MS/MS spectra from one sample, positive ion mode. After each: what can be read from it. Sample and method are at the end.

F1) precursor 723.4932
148.997,1.000 (C2H7NaO4P+) | 150.000,0.073 | 167.006,0.082 | 239.239,0.042 | 443.252,0.053 (C21H41NaO6P+) | 467.253,0.078 (C23H41NaO6P+) | 495.264,0.059 | 573.486,0.115 | 574.490,0.040 | 575.505,0.318 (C37H67O4+) | 576.505,0.099 | 595.476,0.109 | 597.487,0.589 | 598.491,0.147 | 599.498,0.077 (C37H68NaO4+) | 601.517,0.080 (C37H70NaO4+) | 607.389,0.075 | 615.499,0.060 (C39H67O5+) | 663.444,0.046 | 667.448,0.087 | 667.786,0.076 | 685.437,0.597 | 686.438,0.175 | 721.479,0.202 | 723.494,0.582 (precursor)
Assignment: Tentatively 1-palmitoyl-2-linoleoyl-glycero-3-phosphoethanol, CCCCCC=CCC=CCCCCCCCC(=O)OC(COC(=O)CCCCCCCCCCCCCCC)COP(=O)(O)OCC or a related isomer (C39H73O8P, [M+Na]+). Likely class: Glycerophospholipids. Estimated probability 0.52. Elutes at 708 s.
Possible structures for C39H73O8P [M+Na]+ (probability): 1-palmitoyl-2-linoleoyl-glycero-3-phosphoethanol, CCCCCC=CCC=CCCCCCCCC(=O)OC(COC(=O)CCCCCCCCCCCCCCC)COP(=O)(O)OCC: 52%; CCCCCC=CCC=CCCCCCCCC(=O)OCC(COP(=O)(O)OCC)OC(=O)CCCCCCCCCCCCCCC: 6%; something else: 42%

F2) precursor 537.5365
281.296,0.135 (C18H37N2+) | 282.279,1.000 (C18H36NO+) | 283.282,0.166 | 299.306,0.208 (C18H39N2O+) | 300.310,0.025 | 310.313,0.026 | 535.324,0.039 | 537.532,0.034 (precursor)
Assignment: Tentatively N-[2-(hexadecanoylamino)ethyl]hexadecanamide, CCCCCCCCCCCCCCCC(=O)NCCNC(=O)CCCCCCCCCCCCCCC or a related isomer (C34H68N2O2, [M+H]+). Likely class: Fatty Acyls. Estimated probability 0.68. Elutes at 720 s.
Possible structures for C34H68N2O2 [M+H]+ (probability): N-[2-(hexadecanoylamino)ethyl]hexadecanamide, CCCCCCCCCCCCCCCC(=O)NCCNC(=O)CCCCCCCCCCCCCCC: 68%; something else: 32%

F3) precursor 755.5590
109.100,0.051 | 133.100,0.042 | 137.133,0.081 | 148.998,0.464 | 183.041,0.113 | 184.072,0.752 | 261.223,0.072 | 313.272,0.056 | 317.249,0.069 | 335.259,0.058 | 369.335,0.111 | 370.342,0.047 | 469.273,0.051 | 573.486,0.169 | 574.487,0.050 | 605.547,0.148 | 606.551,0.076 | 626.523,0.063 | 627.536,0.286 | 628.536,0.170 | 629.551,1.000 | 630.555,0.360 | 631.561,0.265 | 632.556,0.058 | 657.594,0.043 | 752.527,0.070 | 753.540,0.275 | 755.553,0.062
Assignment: Low-mass fragments fit 137.133 C10H17+, 109.100 C8H13+. Elutes at 642 s.

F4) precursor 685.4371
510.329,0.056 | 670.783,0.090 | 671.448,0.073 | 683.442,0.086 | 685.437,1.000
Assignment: Composition C42H63NaO4P+; not identified further. This ion alone may not settle the call. Elutes at 716 s.

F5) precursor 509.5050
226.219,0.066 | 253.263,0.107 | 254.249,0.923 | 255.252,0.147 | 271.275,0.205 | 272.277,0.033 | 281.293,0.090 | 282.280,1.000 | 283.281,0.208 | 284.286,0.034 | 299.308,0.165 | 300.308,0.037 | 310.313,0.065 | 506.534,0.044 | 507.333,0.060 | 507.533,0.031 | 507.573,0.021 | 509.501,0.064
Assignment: Ranked ion formulas (unconfirmed): C32H65N2O2+ (45% of fragment height). The first would be C32H64N2O2 as [M+H]+. If C32H65N2O2+: assigned ions: 282.280 C18H36NO+, 271.275 C16H35N2O+, 254.249 C16H32NO+, 253.263 C16H33N2+. Elutes at 671 s.

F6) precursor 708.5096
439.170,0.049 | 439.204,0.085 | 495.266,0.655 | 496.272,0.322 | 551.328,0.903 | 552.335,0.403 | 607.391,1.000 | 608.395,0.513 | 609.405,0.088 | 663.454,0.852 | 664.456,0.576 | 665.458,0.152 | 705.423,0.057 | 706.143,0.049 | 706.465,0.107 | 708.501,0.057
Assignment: Ranked ion formulas (unconfirmed): C46H66N3O3+ (80% of fragment height). Elutes at 711 s.

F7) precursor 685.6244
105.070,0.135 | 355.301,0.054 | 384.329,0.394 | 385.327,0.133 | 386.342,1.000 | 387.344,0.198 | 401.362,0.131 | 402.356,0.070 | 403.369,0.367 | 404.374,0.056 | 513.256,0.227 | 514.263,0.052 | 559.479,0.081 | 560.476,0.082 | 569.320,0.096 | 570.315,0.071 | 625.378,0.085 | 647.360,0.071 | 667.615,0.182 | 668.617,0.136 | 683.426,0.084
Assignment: Precursor loses H2O to 667.615. Low-mass fragments fit 105.070 C8H9+. Elutes at 668 s.

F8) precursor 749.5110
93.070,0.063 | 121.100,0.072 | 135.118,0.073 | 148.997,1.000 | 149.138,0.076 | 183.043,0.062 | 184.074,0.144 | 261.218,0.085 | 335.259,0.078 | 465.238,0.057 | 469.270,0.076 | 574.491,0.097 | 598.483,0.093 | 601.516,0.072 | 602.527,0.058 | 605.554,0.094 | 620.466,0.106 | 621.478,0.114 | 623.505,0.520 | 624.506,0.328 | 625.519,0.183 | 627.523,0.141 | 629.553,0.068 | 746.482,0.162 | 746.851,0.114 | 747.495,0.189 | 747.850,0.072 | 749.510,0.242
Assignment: Best ion formula, uncertain: C43H74O8P+. Elutes at 648 s.

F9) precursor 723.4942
81.071,0.048 | 93.069,0.048 (C7H9+) | 109.102,0.097 | 121.099,0.078 | 135.117,0.101 (C10H15+) | 148.996,0.424 (C2H7NaO4P+) | 161.132,0.054 (C12H17+) | 167.006,0.044 | 183.040,0.051 | 184.073,0.048 | 261.222,0.118 (C18H29O+) | 263.236,0.095 (C18H31O+) | 317.250,0.038 | 335.259,0.189 | 337.274,0.124 (C21H37O3+) | 339.286,0.062 (C19H40NaO3+) | 573.488,0.118 (C37H65O4+) | 574.499,0.044 | 575.499,0.043 (C35H68NaO4+) | 595.469,0.413 | 596.474,0.189 | 597.487,1.000 | 598.490,0.473 | 599.501,0.301 (C37H68NaO4+) | 600.508,0.130 | 601.516,0.214 (C37H70NaO4+) | 625.507,0.040 | 721.474,0.314
Assignment: Tentatively CCCCCC=CCC=CCCCCCCCC(=O)OCC(COP(=O)(O)OCC)OC(=O)CCCCCCCCCCCCCCC or a related isomer (C39H73O8P, [M+Na]+). Likely class: Glycerophospholipids. This ion alone may not settle the call. Estimated probability 0.52. Elutes at 604 s.

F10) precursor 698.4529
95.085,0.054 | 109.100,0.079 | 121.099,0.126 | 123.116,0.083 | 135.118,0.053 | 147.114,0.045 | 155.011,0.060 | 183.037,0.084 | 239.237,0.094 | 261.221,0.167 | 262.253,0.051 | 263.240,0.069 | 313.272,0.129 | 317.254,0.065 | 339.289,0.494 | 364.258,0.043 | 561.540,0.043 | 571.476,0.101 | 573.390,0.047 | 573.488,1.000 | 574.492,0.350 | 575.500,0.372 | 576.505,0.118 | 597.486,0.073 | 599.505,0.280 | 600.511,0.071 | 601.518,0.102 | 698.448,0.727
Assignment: Low-mass fragments fit 123.116 C9H15+, 95.085 C7H11+. Elutes at 602 s.

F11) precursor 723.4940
95.084,0.060 | 105.071,0.042 | 107.086,0.057 (C8H11+) | 109.101,0.060 (C8H13+) | 121.101,0.098 (C9H13+) | 133.100,0.043 | 135.117,0.116 (C10H15+) | 148.997,0.591 (C2H7NaO4P+) | 149.130,0.049 | 161.133,0.063 (C12H17+) | 163.147,0.061 (C12H19+) | 183.041,0.099 | 245.229,0.077 | 261.221,0.096 (C18H29O+) | 263.235,0.110 (C16H32NaO+) | 335.255,0.081 (C19H36NaO3+) | 337.275,0.175 | 465.239,0.058 (C23H39NaO6P+) | 573.486,0.147 | 595.471,0.504 | 596.474,0.240 | 597.486,1.000 | 598.493,0.456 (C37H67NaO4+•) | 599.503,0.276 (C37H68NaO4+) | 600.505,0.118 | 601.518,0.309 (C37H70NaO4+) | 721.479,0.429 | 723.492,0.130 (precursor)
Assignment: [M+Na]+ of C39H73O8P; probably 1-palmitoyl-2-linoleoyl-glycero-3-phosphoethanol, CCCCCC=CCC=CCCCCCCCC(=O)OC(COC(=O)CCCCCCCCCCCCCCC)COP(=O)(O)OCC or a near isomer. This scan alone may not settle the call. Estimated probability 0.70. Elutes at 637 s.
Possible structures for C39H73O8P [M+Na]+ (probability): 1-palmitoyl-2-linoleoyl-glycero-3-phosphoethanol, CCCCCC=CCC=CCCCCCCCC(=O)OC(COC(=O)CCCCCCCCCCCCCCC)COP(=O)(O)OCC: 12%; CCCCCC=CCC=CCCCCCCCC(=O)OC(COC(=O)C(C)CCCCCCCCCCCCC)COP(=O)(O)OCC: 9%; CCCCC=CCC=CCCCCCCCC(=O)OC(COC(=O)CCCCCCCCCCCCCCCC)COP(=O)(O)OCC: 6%; CCCC=CCC=CCCCCCCCC(=O)OC(COC(=O)CCCCCCCCCCCCCCCCC)COP(=O)(O)OCC: 4%; something else: 69%

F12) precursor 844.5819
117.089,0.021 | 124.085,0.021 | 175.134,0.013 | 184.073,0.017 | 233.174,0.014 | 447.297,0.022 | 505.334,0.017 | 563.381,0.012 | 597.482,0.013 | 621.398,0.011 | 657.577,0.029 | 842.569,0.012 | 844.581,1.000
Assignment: Best ion formula, uncertain: C49H83NO8P+. This scan alone may not settle the call. Elutes at 632 s.

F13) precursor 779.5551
86.099,0.048 | 146.982,0.340 (C2H5NaO4P+) | 148.998,0.908 (C2H7NaO4P+) | 164.993,0.075 (C2H7NaO5P+) | 167.007,0.056 (C2H9NaO5P+) | 184.072,0.245 (C9H12O4+•) | 467.258,0.070 | 499.320,0.059 (C27H48O6P+) | 575.501,0.154 | 576.519,0.068 | 597.485,0.285 | 598.488,0.070 | 599.498,0.108 (C37H68NaO4+) | 600.489,0.052 | 629.552,0.059 (C41H73O4+) | 630.557,0.057 | 631.565,0.238 | 632.568,0.115 | 651.530,0.155 | 652.536,0.179 | 653.549,0.589 | 654.556,0.311 (C41H75NaO4+•) | 655.565,0.070 (C41H76NaO4+) | 721.481,0.286 (C39H71NaO8P+ (loss of C4H10)) | 722.470,0.118 | 723.492,0.165 (C39H73NaO8P+ (loss of C4H8)) | 777.542,0.282 | 779.555,1.000 (precursor)
Assignment: Ion C43H81NaO8P+, likely [M+Na]+ of C43H81O8P; structure open. Likely class: Glycerophospholipids. Estimated probability 0.75. Elutes at 717 s.
Possible structures for C43H81O8P [M+Na]+ (probability): CCCCCC=CCC=CCCCCCCCC(=O)OC(COC(=O)CCCCCCCCCCCCCCCCCCC)COP(=O)(O)OCC: 26%; CCCCCC=CCC=CCCCCCCCC(=O)OCC(COP(=O)(O)OCC)OC(=O)CCCCCCCCCCCCCCCCCCC (in silico): 10%; CCCCCC=CCC=CCCCCCCCCCCCC(=O)OC(COC(=O)CCCCCCCCCCCCCCC)COP(=O)(O)OCC: 5%; something else: 59%

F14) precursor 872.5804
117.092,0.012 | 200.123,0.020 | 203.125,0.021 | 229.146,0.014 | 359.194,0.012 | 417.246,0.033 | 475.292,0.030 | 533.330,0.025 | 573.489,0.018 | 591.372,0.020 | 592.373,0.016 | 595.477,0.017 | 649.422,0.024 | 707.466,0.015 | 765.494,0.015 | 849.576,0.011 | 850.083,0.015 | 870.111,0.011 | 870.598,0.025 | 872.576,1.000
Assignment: Best ion formula, uncertain: C50H83NO9P+. This scan alone may not settle the call. Elutes at 658 s.

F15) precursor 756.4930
137.129,0.017 | 148.998,0.110 | 183.041,0.015 | 184.073,0.723 (C5H15NO4P+) | 185.080,0.022 | 201.052,0.016 | 261.217,0.019 | 317.246,0.017 | 335.147,0.016 | 369.338,0.029 | 533.328,0.017 | 573.486,0.040 (C37H65O4+) | 574.489,0.016 | 575.511,0.037 | 605.565,0.030 | 606.559,0.016 | 613.557,0.020 | 627.533,0.064 (C41H71O4+) | 628.536,0.016 | 629.549,0.221 | 630.554,0.077 | 631.566,0.048 | 662.607,0.026 | 733.488,0.028 | 733.998,0.032 | 753.532,0.073 | 754.543,0.050 | 756.492,1.000 (precursor)
Assignment: Likely the lipid PC 36:8 (C44H72NO8P, [M+H-H2O]+). This scan alone may not settle the call. Estimated probability 0.72. Elutes at 619 s.

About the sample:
Source given for the study: food metagenome
Instrument: maXis
Study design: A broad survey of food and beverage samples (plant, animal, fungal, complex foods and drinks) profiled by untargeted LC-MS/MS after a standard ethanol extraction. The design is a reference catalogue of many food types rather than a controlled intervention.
Material: White_potato_chips_regular_cut
Method: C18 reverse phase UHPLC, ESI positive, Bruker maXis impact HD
Food category: food_source_plant
Setting: solid material, frozen
Extract: ethanol-water (19:1)
Data set: GFOP - Food - Beverage - Data set 1
